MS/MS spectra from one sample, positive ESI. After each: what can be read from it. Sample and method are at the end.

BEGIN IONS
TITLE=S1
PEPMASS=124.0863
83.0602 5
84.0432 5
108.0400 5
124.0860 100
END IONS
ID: Ion formula probably C6H10N3+. Retention 9.3 min.

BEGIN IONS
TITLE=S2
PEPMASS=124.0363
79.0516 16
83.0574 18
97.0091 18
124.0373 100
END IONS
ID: Ion formula probably C4H7NNaO2+. This scan alone may not settle the call. Retention 8.0 min.

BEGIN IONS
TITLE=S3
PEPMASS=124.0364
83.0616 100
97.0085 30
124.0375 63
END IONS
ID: Ion formula probably C4H7NNaO2+. This scan alone may not settle the call. Retention 8.0 min.

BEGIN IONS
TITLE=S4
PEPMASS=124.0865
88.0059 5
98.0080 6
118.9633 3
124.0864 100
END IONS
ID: Ion formula probably C6H10N3+. Retention 9.5 min.

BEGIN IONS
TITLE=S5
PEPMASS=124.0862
83.0595 5 C4H7N2+ (loss of C2H3N)
95.0821 2
124.0857 100 precursor
END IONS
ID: The ion is C6H10N3+. This scan alone may not settle the call. Estimated probability 0.93. Retention 9.0 min.

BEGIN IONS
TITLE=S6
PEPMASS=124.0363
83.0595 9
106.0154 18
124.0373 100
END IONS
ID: Ion formula probably C4H7NNaO2+. This scan alone may not settle the call. Retention 7.9 min.

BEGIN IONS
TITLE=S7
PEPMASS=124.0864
83.0610 4 C4H7N2+ (loss of C2H3N)
96.0537 2
124.0866 100 precursor
END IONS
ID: The ion is C6H10N3+. This scan alone may not settle the call. Estimated probability 0.96. Retention 8.7 min.

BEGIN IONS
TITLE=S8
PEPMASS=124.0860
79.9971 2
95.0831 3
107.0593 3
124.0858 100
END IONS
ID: C6H10N3+; most likely C6H9N3 as [M+H]+. No structure assigned. Retention 8.8 min.

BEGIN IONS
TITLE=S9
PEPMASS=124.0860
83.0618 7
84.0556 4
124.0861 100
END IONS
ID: The ion is C6H10N3+. This scan alone may not settle the call. Retention 8.3 min.

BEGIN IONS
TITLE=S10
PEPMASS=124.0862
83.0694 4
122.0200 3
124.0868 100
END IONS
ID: The ion is C6H10N3+. This scan alone may not settle the call. Retention 8.4 min.

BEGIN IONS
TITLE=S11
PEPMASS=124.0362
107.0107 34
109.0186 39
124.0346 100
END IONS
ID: Ion formula probably C4H7NNaO2+. This scan alone may not settle the call. Retention 7.9 min.

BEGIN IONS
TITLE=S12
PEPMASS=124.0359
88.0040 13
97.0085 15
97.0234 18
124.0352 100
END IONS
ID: Ion formula probably C4H7NNaO2+. This scan alone may not settle the call. Retention 8.1 min.

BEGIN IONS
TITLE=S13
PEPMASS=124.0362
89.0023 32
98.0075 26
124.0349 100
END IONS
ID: Ion formula probably C4H7NNaO2+. This scan alone may not settle the call. Retention 8.1 min.

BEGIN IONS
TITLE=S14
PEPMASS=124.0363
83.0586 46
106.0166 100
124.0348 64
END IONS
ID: Ion formula probably C4H7NNaO2+. This scan alone may not settle the call. Retention 8.0 min.

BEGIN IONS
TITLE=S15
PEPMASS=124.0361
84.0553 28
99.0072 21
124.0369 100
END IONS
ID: Ion formula probably C4H7NNaO2+. This scan alone may not settle the call. Retention 8.0 min.

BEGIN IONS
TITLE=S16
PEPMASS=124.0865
83.0596 4 C4H7N2+ (loss of C2H3N)
88.0028 2
124.0870 100 precursor
END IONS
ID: The ion is C6H10N3+. This scan alone may not settle the call. Estimated probability 0.93. Retention 8.6 min.
